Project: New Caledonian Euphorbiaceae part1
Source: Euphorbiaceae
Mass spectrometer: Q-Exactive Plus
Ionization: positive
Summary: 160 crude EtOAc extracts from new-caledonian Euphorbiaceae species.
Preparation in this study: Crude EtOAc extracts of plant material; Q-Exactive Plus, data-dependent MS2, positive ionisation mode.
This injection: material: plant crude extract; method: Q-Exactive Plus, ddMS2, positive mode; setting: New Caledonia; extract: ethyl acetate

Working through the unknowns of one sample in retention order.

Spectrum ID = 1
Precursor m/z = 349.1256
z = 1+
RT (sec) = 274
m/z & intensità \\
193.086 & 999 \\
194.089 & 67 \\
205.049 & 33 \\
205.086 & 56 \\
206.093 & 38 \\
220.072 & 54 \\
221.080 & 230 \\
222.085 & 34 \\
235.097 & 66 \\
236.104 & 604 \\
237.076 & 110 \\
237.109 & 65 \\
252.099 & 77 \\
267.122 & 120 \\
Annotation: No formula scored well. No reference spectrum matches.

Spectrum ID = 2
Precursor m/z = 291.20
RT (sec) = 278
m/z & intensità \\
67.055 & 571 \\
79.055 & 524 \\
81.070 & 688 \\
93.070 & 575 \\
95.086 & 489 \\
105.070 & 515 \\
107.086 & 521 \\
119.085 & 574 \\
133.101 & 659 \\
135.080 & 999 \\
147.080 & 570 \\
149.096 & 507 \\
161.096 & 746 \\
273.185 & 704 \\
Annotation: Low-mass fragments fit 81.070 C6H9+, 79.055 C6H7+, 67.055 C5H7+. No formula scored well. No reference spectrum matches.

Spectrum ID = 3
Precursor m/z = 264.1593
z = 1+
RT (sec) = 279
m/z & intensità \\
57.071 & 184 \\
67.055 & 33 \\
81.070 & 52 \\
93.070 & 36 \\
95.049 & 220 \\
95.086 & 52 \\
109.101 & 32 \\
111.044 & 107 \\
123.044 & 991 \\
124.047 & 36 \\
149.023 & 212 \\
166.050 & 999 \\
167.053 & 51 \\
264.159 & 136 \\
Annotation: Low-mass fragments fit 95.086 C7H11+, 81.070 C6H9+, 57.071 C4H9+. No formula scored well. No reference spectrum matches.

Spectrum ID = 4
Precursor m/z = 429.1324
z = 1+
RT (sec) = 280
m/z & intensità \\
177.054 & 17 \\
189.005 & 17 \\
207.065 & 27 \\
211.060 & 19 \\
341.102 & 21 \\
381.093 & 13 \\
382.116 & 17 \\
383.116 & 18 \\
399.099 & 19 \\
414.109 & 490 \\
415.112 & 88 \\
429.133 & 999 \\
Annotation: No formula scored well. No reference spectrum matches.

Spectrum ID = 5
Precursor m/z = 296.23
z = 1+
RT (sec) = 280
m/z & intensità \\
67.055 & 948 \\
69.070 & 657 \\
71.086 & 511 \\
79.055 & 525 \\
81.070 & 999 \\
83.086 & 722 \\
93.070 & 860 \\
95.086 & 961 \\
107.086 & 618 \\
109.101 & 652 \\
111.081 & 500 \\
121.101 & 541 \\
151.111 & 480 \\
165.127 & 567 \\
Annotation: Ion formula C18H31O3+; adduct and structure open. The selected precursor is its M+1 isotope peak. (p = 0.97)

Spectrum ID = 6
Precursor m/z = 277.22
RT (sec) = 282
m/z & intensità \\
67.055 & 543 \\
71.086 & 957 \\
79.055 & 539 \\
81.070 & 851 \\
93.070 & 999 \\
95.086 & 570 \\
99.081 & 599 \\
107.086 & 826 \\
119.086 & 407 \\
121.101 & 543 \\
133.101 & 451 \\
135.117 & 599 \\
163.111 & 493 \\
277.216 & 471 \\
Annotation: Low-mass fragments fit 71.086 C5H11+, 67.055 C5H7+. No formula scored well. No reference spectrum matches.

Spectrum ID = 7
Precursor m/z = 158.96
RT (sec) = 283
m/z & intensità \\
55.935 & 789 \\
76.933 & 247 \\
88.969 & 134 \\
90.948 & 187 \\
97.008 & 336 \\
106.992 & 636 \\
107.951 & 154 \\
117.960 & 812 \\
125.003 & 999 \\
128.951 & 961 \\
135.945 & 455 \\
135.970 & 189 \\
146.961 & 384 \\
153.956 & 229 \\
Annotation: Likely calcium adduct ion: CaC4H2NO2Na+. (p = 0.69)

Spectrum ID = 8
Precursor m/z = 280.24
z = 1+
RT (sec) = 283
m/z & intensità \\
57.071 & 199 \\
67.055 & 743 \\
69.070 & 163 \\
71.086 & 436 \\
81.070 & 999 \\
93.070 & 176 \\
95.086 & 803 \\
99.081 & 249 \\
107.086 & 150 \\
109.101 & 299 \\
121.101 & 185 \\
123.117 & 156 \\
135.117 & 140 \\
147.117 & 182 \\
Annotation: Low-mass fragments fit 147.117 C11H15+, 135.117 C10H15+, 123.117 C9H15+, 121.101 C9H13+, 109.101 C8H13+, 107.086 C8H11+, 99.081 C6H11O+, 95.086 C7H11+, 93.070 C7H9+, 81.070 C6H9+, 71.086 C5H11+, 69.070 C5H9+, 67.055 C5H7+, 57.071 C4H9+. No formula scored well. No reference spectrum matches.
